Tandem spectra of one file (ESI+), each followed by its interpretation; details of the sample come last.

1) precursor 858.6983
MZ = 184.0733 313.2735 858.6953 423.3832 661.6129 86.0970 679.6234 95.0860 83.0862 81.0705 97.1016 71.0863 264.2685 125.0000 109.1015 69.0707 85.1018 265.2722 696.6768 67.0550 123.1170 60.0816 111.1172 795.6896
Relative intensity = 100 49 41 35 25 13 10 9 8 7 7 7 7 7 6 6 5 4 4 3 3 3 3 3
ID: Fragments with one fitting formula: 109.1015 C8H13+, 97.1016 C7H13+, 95.0860 C7H11+, 86.0970 C5H12N+, 83.0862 C6H11+, 81.0705 C6H9+, 71.0863 C5H11+, 69.0707 C5H9+. Retention time: 1234 s.

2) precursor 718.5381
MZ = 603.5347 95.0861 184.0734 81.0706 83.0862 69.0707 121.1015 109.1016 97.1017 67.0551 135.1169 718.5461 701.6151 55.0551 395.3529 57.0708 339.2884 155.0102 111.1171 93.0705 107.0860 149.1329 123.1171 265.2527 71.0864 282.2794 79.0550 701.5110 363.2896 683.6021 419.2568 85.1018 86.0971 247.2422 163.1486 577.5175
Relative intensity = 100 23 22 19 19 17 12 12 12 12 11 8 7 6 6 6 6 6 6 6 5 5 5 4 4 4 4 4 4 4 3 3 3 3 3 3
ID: Composition C39H77NO8P+; not identified further. Likely class: Glycerophospholipids. Retention time: 1239 s.
Fragment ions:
- m/z 55.0551 C4H7+
- m/z 57.0708 C4H9+
- m/z 67.0551 C5H7+
- m/z 69.0707 C5H9+
- m/z 71.0864 C5H11+
- m/z 81.0706 C6H9+
- m/z 83.0862 C6H11+
- m/z 93.0705 C7H9+
- m/z 95.0861 C7H11+
- m/z 97.1017 C7H13+
- m/z 107.0860 C8H11+
- m/z 109.1016 C8H13+
- m/z 111.1171 C8H15+
- m/z 121.1015 C9H13+
- m/z 123.1171 C9H15+
- m/z 135.1169 C10H15+
- m/z 149.1329 C11H17+
- m/z 155.0102 C3H8O5P+
- m/z 265.2527 C18H33O+
- m/z 282.2794 C18H36NO+
- m/z 395.3529 C25H47O3+
- m/z 718.5461 C39H77NO8P+ precursor

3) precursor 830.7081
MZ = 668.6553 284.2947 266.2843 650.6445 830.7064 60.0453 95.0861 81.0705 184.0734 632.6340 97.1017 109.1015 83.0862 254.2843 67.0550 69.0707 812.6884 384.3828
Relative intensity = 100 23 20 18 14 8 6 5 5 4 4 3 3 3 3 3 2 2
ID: Ion C48H96NO9+, likely [M+H]+ of C48H95NO9; structure open. Likely class: Sphingolipids. Retention time: 1239 s.
Fragment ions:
- m/z 60.0453 C2H6NO+
- m/z 81.0705 C6H9+
- m/z 95.0861 C7H11+
- m/z 266.2843 C18H36N+
- m/z 284.2947 C18H38NO+
- m/z 650.6445 C42H84NO3+
- m/z 668.6553 C42H86NO4+
- m/z 830.7064 C48H96NO9+ precursor

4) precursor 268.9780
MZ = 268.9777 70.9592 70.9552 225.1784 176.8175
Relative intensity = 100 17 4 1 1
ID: Likely inorganic or metal-containing ion. Retention time: 1232 s.

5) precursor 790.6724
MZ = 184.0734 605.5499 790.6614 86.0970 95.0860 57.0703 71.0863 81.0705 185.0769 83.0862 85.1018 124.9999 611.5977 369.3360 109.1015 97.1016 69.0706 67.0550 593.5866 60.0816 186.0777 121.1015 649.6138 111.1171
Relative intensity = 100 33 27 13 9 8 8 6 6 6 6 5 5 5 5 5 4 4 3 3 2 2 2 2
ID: Fragments with one fitting formula: 109.1015 C8H13+, 95.0860 C7H11+, 86.0970 C5H12N+, 85.1018 C6H13+, 83.0862 C6H11+, 81.0705 C6H9+, 71.0863 C5H11+, 57.0703 C4H9+. Retention time: 1239 s.

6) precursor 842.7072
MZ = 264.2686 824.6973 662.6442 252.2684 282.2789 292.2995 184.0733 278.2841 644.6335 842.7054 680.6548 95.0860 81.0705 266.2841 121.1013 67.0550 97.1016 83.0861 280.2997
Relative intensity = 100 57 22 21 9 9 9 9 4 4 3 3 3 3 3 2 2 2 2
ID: Likely the lipid HexCer 43:1;O3 (C49H95NO9, [M+H]+). Retention time: 1237 s.
Fragment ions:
- m/z 264.2686 C18H34N+
- m/z 824.6973 C49H94NO8+ loss of H2O
- m/z 842.7054 C49H96NO9+ precursor

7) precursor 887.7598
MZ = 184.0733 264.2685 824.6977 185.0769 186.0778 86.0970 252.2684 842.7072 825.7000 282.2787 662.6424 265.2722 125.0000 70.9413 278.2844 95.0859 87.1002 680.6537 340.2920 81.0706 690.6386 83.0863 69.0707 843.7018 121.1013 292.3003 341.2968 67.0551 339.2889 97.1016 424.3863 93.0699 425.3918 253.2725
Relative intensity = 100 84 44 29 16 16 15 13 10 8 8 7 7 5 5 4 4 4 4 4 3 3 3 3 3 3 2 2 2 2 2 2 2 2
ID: Neutral losses: C2H7N to 842.7072. Fragments with one fitting formula: 86.0970 C5H12N+. Retention time: 1238 s.

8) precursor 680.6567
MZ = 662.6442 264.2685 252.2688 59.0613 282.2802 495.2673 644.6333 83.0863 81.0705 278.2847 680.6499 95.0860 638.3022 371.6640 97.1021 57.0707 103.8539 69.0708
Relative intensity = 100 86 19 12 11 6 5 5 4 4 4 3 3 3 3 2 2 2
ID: Best ion formula, uncertain: C43H86NO4+. Likely class: Sphingolipids. Retention time: 1237 s.
Fragment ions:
- m/z 83.0863 C6H11+
- m/z 252.2688 C17H34N+
- m/z 264.2685 C18H34N+
- m/z 282.2802 C18H36NO+
- m/z 680.6499 C43H86NO4+ precursor

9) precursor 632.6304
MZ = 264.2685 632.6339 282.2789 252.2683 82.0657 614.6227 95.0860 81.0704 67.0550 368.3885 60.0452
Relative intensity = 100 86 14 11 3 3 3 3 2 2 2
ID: Composition C42H82NO2+; not identified further. Retention time: 1230 s.

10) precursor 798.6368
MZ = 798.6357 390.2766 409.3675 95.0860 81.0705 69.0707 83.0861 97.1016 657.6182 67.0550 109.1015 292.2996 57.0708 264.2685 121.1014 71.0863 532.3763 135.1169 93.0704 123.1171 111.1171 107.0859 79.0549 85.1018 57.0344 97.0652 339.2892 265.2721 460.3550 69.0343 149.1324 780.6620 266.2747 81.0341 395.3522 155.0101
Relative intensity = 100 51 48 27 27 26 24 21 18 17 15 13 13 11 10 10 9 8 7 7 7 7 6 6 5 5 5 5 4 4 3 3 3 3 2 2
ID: Best ion formula, uncertain: C46H89NO7P+. Retention time: 1229 s.
Fragment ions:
- m/z 57.0344 C3H5O+
- m/z 57.0708 C4H9+
- m/z 67.0550 C5H7+
- m/z 69.0343 C4H5O+
- m/z 69.0707 C5H9+
- m/z 71.0863 C5H11+
- m/z 79.0549 C6H7+
- m/z 81.0341 C5H5O+
- m/z 81.0705 C6H9+
- m/z 83.0861 C6H11+
- m/z 85.1018 C6H13+
- m/z 93.0704 C7H9+
- m/z 95.0860 C7H11+
- m/z 97.0652 C6H9O+
- m/z 97.1016 C7H13+
- m/z 107.0859 C8H11+
- m/z 109.1015 C8H13+
- m/z 111.1171 C8H15+
- m/z 121.1014 C9H13+
- m/z 123.1171 C9H15+
- m/z 135.1169 C10H15+
- m/z 149.1324 C11H17+
- m/z 155.0101 C3H8O5P+
- m/z 264.2685 C18H34N+
- m/z 390.2766 C24H38O4+•
- m/z 395.3522 C25H47O3+
- m/z 460.3550 C25H51NO4P+
- m/z 532.3763 C28H55NO6P+
- m/z 657.6182 C44H81O3+
- m/z 798.6357 C46H89NO7P+ precursor

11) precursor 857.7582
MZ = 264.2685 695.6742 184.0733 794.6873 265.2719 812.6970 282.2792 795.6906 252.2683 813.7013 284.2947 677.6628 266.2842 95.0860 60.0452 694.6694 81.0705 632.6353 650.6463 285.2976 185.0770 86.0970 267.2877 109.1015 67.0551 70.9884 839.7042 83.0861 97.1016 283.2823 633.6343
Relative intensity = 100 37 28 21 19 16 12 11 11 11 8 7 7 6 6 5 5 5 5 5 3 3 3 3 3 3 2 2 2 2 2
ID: Best ion formula, uncertain: C50H101N2O8+. A better scan would help confirm this. Retention time: 1230 s.

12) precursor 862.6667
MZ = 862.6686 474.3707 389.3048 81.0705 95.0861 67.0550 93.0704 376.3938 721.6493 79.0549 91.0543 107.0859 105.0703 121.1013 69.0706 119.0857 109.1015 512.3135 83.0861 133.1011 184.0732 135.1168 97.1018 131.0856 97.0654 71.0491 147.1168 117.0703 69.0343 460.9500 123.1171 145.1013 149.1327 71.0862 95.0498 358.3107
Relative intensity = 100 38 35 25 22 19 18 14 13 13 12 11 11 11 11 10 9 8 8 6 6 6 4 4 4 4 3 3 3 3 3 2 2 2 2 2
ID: Best ion formula, uncertain: C51H93NO7P+. Retention time: 1236 s.
Fragment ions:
- m/z 67.0550 C5H7+
- m/z 69.0343 C4H5O+
- m/z 69.0706 C5H9+
- m/z 71.0491 C4H7O+
- m/z 71.0862 C5H11+
- m/z 79.0549 C6H7+
- m/z 81.0705 C6H9+
- m/z 83.0861 C6H11+
- m/z 91.0543 C7H7+
- m/z 93.0704 C7H9+
- m/z 95.0498 C6H7O+
- m/z 95.0861 C7H11+
- m/z 97.0654 C6H9O+
- m/z 97.1018 C7H13+
- m/z 105.0703 C8H9+
- m/z 107.0859 C8H11+
- m/z 109.1015 C8H13+
- m/z 117.0703 C9H9+
- m/z 119.0857 C9H11+
- m/z 121.1013 C9H13+
- m/z 123.1171 C9H15+
- m/z 131.0856 C10H11+
- m/z 133.1011 C10H13+
- m/z 135.1168 C10H15+
- m/z 145.1013 C11H13+
- m/z 147.1168 C11H15+
- m/z 149.1327 C11H17+
- m/z 358.3107 C24H40NO+
- m/z 376.3938 C26H50N+
- m/z 474.3707 C26H53NO4P+
- m/z 512.3135 C27H47NO6P+
- m/z 862.6686 C51H93NO7P+ precursor

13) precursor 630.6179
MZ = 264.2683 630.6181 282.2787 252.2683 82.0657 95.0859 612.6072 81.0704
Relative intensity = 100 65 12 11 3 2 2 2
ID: Composition C42H80NO2+; not identified further. Retention time: 1232 s.

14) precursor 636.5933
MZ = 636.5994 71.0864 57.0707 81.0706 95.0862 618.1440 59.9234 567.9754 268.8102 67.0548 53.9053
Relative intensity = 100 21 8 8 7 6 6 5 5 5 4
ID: Ranked ion formulas (unconfirmed): C40H78NO4+, score 0.76. Under C40H78NO4+: main product ions: 95.0862 C7H11+, 81.0706 C6H9+, 71.0864 C5H11+, 67.0548 C5H7+, 57.0707 C4H9+. Retention time: 1238 s.

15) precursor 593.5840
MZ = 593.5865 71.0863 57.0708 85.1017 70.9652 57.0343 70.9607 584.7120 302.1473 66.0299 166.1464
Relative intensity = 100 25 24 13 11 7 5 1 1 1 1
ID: Best ion formula, uncertain: C39H77O3+. Another ion of the same compound would help confirm this. Retention time: 1230 s.
Fragment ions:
- m/z 57.0343 C3H5O+
- m/z 57.0708 C4H9+
- m/z 71.0863 C5H11+
- m/z 85.1017 C6H13+
- m/z 593.5865 C39H77O3+ precursor

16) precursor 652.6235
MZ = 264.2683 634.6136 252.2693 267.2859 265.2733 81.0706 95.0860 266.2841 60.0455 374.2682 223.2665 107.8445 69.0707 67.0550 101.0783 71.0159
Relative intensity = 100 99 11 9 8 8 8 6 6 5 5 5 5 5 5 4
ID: Composition C41H82NO4+; not identified further. Likely class: Sphingolipids. Retention time: 1237 s.
Fragment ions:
- m/z 60.0455 C2H6NO+
- m/z 67.0550 C5H7+
- m/z 69.0707 C5H9+
- m/z 81.0706 C6H9+
- m/z 95.0860 C7H11+
- m/z 252.2693 C17H34N+
- m/z 634.6136 C41H80NO3+ loss of H2O

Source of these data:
Source: Mus musculus
MS platform: Q Exactive
Material: whole brain
Method: reverse phase LC, Q Exactive, positive mode
Genotype: wild type
Extract: chloroform lipid extract, 3x diluted
Project: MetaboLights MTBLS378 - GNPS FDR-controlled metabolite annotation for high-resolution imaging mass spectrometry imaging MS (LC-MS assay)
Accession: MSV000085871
